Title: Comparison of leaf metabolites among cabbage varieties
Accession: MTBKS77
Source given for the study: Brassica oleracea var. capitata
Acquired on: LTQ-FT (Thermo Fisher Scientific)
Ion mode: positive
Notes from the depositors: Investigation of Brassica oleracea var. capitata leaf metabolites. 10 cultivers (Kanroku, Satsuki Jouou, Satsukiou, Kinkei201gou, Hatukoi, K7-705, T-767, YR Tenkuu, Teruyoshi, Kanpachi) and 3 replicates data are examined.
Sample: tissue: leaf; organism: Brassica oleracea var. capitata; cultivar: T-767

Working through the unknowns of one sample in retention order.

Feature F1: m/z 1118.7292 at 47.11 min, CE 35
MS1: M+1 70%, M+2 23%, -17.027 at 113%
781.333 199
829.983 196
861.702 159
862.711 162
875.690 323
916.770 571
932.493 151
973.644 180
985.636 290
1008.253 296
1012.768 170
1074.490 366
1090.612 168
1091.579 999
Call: Composition C60H96N9O11+; not identified further. This ion alone may not settle the call. Some main peaks are unassigned, so the spectrum may be mixed.

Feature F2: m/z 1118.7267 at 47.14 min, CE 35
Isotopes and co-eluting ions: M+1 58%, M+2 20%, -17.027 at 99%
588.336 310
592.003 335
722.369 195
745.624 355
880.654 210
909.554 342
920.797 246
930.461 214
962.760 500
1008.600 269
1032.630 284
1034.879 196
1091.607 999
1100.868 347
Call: Composition C60H96N9O11+; not identified further. This ion alone may not settle the call. Some main peaks are unassigned, so the spectrum may be mixed.

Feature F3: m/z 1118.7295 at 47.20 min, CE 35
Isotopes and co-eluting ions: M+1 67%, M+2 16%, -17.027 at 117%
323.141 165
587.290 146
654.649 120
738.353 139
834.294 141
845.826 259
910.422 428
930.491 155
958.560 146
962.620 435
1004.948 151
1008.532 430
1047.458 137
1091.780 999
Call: Best ion formula, uncertain: C60H96N9O11+. This ion alone may not settle the call. Some main peaks are unassigned, so the spectrum may be mixed.

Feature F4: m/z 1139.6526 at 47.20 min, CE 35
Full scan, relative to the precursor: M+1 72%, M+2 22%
1010.569 39
1081.598 999 C58H86KN6O11+
1121.579 388
Call: [M+K]+ of C60H92N8O11; a weak lead is Aureobasidin A, CCC(C)C1NC(=O)C2CCCN2C(=O)C(Cc2ccccc2)N(C)C(=O)C(Cc2ccccc2)NC(=O)C(C(C)C)N(C)C(=O)C(C(C)CC)OC(=O)C(C(C)(C)O)N(C)C(=O)C(CC(C)C)NC(=O)C(C(C)C)N(C)C1=O or something close to it. This ion alone may not settle the call. Estimated probability 0.51.

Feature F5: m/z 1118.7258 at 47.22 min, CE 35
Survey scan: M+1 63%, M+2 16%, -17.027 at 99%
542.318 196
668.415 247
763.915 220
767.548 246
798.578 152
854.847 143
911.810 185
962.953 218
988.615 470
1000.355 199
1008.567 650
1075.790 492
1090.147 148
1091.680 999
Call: Best ion formula, uncertain: C60H96N9O11+. This ion alone may not settle the call. Some main peaks are unassigned, so the spectrum may be mixed.

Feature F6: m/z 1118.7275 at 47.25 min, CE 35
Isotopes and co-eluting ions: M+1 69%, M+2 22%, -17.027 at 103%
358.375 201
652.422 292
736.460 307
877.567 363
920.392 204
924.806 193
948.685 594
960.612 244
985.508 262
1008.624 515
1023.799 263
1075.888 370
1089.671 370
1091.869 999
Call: Best ion formula, uncertain: C60H96N9O11+. This ion alone may not settle the call. Some main peaks are unassigned, so the spectrum may be mixed.

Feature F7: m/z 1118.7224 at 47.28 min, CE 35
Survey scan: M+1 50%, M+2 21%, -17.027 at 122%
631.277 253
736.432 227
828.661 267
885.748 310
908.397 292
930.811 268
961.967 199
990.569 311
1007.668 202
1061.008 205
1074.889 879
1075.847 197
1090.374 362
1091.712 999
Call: Best ion formula, uncertain: C60H96N9O11+. This ion alone may not settle the call. Some main peaks are unassigned, so the spectrum may be mixed.

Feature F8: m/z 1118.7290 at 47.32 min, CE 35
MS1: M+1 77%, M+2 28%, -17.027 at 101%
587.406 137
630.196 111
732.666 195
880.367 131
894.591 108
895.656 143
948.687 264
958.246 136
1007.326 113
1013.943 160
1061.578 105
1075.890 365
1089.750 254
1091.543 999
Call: Best ion formula, uncertain: C60H96N9O11+. This ion alone may not settle the call. Some main peaks are unassigned, so the spectrum may be mixed.

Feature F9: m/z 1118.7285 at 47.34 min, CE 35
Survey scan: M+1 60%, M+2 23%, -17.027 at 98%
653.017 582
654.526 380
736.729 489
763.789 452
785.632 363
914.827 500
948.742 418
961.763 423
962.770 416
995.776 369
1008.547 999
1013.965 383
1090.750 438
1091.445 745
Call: Best ion formula, uncertain: C60H96N9O11+. This ion alone may not settle the call. Some main peaks are unassigned, so the spectrum may be mixed.

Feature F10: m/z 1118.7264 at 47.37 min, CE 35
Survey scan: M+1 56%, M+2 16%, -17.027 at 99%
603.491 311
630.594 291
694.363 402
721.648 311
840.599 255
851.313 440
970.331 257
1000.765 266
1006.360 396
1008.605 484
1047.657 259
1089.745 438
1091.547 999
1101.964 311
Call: Best ion formula, uncertain: C60H96N9O11+. This ion alone may not settle the call.

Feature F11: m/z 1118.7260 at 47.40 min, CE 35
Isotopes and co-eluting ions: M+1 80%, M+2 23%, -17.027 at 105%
681.718 320
776.206 325
877.443 999 C44H61N8O11+
910.608 358
938.387 319
962.719 532
989.444 374
1005.660 312
1008.637 529
1018.733 280
1074.844 375
1075.722 610 C59H95N8O10+
1089.777 448
1091.748 941
Call: [M+NH4]+ of C60H92N8O11; a weak lead is Aureobasidin A, CCC(C)C1NC(=O)C2CCCN2C(=O)C(Cc2ccccc2)N(C)C(=O)C(Cc2ccccc2)NC(=O)C(C(C)C)N(C)C(=O)C(C(C)CC)OC(=O)C(C(C)(C)O)N(C)C(=O)C(CC(C)C)NC(=O)C(C(C)C)N(C)C1=O or something close to it. This ion alone may not settle the call. Estimated probability 0.55.

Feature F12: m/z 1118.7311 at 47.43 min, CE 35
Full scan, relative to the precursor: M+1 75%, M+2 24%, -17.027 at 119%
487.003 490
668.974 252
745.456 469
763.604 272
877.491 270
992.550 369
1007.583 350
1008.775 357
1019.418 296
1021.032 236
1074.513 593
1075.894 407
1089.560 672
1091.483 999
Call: Composition C60H96N9O11+; not identified further. This ion alone may not settle the call. Some main peaks are unassigned, so the spectrum may be mixed.

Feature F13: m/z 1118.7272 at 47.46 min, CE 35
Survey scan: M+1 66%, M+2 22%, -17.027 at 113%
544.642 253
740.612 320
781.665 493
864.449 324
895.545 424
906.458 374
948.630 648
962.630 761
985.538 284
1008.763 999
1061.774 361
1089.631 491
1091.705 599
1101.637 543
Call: Composition C60H96N9O11+; not identified further. This ion alone may not settle the call.

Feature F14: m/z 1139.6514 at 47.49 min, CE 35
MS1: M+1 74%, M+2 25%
1010.606 35
1081.569 999 C56H82KN8O11+
1121.638 367 C60H90KN8O10+
Call: [M+K]+ of C60H92N8O11; probably Aureobasidin A, CCC(C)C1NC(=O)C2CCCN2C(=O)C(Cc2ccccc2)N(C)C(=O)C(Cc2ccccc2)NC(=O)C(C(C)C)N(C)C(=O)C(C(C)CC)OC(=O)C(C(C)(C)O)N(C)C(=O)C(CC(C)C)NC(=O)C(C(C)C)N(C)C1=O or a near isomer. This ion alone may not settle the call. Estimated probability 0.84.

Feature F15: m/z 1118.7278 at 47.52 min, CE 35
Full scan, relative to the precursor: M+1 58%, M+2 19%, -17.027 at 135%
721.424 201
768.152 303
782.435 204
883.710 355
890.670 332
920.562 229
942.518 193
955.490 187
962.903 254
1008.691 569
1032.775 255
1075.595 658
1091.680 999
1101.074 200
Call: Best ion formula, uncertain: C60H96N9O11+. This ion alone may not settle the call. Some main peaks are unassigned, so the spectrum may be mixed.

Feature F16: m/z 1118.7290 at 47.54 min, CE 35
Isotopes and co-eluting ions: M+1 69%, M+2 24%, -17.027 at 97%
491.435 262
602.705 320
739.449 230
763.220 361
799.414 342 C46H59N2O10+
877.298 225
879.477 332
920.672 999
946.621 221
985.725 244 C57H93N8O6+
1006.563 402
1008.671 743
1090.736 278 C59H96N9O10+
1091.570 905
Call: [M+NH4]+ of C60H92N8O11; a weak lead is Aureobasidin A, CCC(C)C1NC(=O)C2CCCN2C(=O)C(Cc2ccccc2)N(C)C(=O)C(Cc2ccccc2)NC(=O)C(C(C)C)N(C)C(=O)C(C(C)CC)OC(=O)C(C(C)(C)O)N(C)C(=O)C(CC(C)C)NC(=O)C(C(C)C)N(C)C1=O or something close to it. This ion alone may not settle the call. Estimated probability 0.50.

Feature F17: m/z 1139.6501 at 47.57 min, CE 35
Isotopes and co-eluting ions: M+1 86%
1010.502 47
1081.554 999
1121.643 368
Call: Best ion formula, uncertain: C60H92KN8O11+. This ion alone may not settle the call. Some main peaks are unassigned, so the spectrum may be mixed.

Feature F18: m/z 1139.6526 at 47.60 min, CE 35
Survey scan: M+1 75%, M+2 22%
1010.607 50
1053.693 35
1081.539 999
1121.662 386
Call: Best ion formula, uncertain: C60H92KN8O11+. This ion alone may not settle the call. Some main peaks are unassigned, so the spectrum may be mixed.

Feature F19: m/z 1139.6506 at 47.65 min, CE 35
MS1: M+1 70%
1010.596 38
1053.453 31
1081.580 999 C56H82KN8O11+
1111.591 34
1121.606 388
Call: [M+K]+ of C60H92N8O11; a weak lead is Aureobasidin A, CCC(C)C1NC(=O)C2CCCN2C(=O)C(Cc2ccccc2)N(C)C(=O)C(Cc2ccccc2)NC(=O)C(C(C)C)N(C)C(=O)C(C(C)CC)OC(=O)C(C(C)(C)O)N(C)C(=O)C(CC(C)C)NC(=O)C(C(C)C)N(C)C1=O or something close to it. This ion alone may not settle the call. Estimated probability 0.67.

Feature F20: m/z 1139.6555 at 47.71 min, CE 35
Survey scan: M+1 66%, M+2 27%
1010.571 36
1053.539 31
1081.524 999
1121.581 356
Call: Best ion formula, uncertain: C60H92KN8O11+. This ion alone may not settle the call. Some main peaks are unassigned, so the spectrum may be mixed.

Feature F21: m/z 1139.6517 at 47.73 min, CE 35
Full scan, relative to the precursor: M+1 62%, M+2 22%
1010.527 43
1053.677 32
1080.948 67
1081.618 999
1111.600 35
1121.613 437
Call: Best ion formula, uncertain: C60H92KN8O11+. This ion alone may not settle the call.

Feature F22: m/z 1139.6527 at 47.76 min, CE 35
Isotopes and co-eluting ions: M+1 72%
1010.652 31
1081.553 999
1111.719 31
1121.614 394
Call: Best ion formula, uncertain: C60H92KN8O11+. This ion alone may not settle the call. Some main peaks are unassigned, so the spectrum may be mixed.

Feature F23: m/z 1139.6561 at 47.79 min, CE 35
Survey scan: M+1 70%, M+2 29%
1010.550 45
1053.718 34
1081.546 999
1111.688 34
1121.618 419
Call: Best ion formula, uncertain: C60H92KN8O11+. This ion alone may not settle the call. Some main peaks are unassigned, so the spectrum may be mixed.

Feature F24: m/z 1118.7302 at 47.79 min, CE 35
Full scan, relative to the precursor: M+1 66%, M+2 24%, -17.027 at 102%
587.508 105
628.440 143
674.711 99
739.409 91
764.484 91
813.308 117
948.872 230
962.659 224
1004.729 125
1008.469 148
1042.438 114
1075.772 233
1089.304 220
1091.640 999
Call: Best ion formula, uncertain: C60H96N9O11+. This ion alone may not settle the call. Some main peaks are unassigned, so the spectrum may be mixed.

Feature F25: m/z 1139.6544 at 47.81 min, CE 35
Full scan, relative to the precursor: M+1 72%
1010.566 52
1053.628 32
1081.580 999 C56H82KN8O11+
1121.605 371
Call: [M+K]+ of C60H92N8O11; a weak lead is Aureobasidin A, CCC(C)C1NC(=O)C2CCCN2C(=O)C(Cc2ccccc2)N(C)C(=O)C(Cc2ccccc2)NC(=O)C(C(C)C)N(C)C(=O)C(C(C)CC)OC(=O)C(C(C)(C)O)N(C)C(=O)C(CC(C)C)NC(=O)C(C(C)C)N(C)C1=O or something close to it. This ion alone may not settle the call. Estimated probability 0.50.

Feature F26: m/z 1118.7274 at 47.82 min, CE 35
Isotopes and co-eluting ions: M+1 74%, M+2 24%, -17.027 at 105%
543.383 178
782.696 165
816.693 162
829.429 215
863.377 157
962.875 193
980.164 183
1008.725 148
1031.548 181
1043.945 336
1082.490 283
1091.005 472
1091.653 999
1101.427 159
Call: Best ion formula, uncertain: C60H96N9O11+. This ion alone may not settle the call. Some main peaks are unassigned, so the spectrum may be mixed.

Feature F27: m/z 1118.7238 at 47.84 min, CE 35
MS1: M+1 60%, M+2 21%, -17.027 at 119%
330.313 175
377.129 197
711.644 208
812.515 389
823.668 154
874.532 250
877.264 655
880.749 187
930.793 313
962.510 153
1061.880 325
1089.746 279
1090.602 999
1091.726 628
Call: Best ion formula, uncertain: C60H96N9O11+. This ion alone may not settle the call. Some main peaks are unassigned, so the spectrum may be mixed.

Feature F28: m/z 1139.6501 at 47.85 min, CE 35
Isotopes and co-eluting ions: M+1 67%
1010.621 38
1081.573 999 C56H82KN8O11+
1121.629 358
Call: [M+K]+ of C60H92N8O11; probably Aureobasidin A, CCC(C)C1NC(=O)C2CCCN2C(=O)C(Cc2ccccc2)N(C)C(=O)C(Cc2ccccc2)NC(=O)C(C(C)C)N(C)C(=O)C(C(C)CC)OC(=O)C(C(C)(C)O)N(C)C(=O)C(CC(C)C)NC(=O)C(C(C)C)N(C)C1=O or a near isomer. This ion alone may not settle the call. Estimated probability 0.78.

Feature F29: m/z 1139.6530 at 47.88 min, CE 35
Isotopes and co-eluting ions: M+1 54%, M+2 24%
1010.578 47
1081.565 999 C56H82KN8O11+
1121.653 388
Call: [M+K]+ of C60H92N8O11; a weak lead is Aureobasidin A, CCC(C)C1NC(=O)C2CCCN2C(=O)C(Cc2ccccc2)N(C)C(=O)C(Cc2ccccc2)NC(=O)C(C(C)C)N(C)C(=O)C(C(C)CC)OC(=O)C(C(C)(C)O)N(C)C(=O)C(CC(C)C)NC(=O)C(C(C)C)N(C)C1=O or something close to it. This ion alone may not settle the call. Estimated probability 0.51.
